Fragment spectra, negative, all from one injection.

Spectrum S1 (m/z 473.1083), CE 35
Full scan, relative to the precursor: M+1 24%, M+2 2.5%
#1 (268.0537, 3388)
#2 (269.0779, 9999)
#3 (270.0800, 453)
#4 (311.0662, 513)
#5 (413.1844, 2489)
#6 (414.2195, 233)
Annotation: Composition C23H21O11-; not identified further. A better scan would help confirm this. Some main peaks are unassigned, so the spectrum may be mixed. It comes off at 50.4 min.

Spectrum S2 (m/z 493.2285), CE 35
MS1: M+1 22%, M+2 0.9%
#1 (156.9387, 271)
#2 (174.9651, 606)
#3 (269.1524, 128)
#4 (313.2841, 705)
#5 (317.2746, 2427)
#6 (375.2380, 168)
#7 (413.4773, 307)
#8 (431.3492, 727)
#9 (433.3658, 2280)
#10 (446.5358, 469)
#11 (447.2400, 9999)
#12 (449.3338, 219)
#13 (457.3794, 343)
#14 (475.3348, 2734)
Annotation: Composition C22H37O12-; not identified further. A better scan would help confirm this. Some main peaks are unassigned, so the spectrum may be mixed. It comes off at 50.4 min.

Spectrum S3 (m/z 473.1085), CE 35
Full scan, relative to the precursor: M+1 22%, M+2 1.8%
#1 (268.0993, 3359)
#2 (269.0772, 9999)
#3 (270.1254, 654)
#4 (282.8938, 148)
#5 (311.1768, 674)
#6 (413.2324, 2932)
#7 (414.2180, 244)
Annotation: Composition C23H21O11-; not identified further. A better scan would help confirm this. Some main peaks are unassigned, so the spectrum may be mixed. It comes off at 50.4 min.

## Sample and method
Listed for the study as a whole: Petroselinum crispum, blank sample
MS platform: LTQ-FT (Thermo Fisher Scientific)
Sample: cultivar: Paramount; treatment: cultivation shelf grown; tissue: shoot
Title: LC-MS analysis of parsley
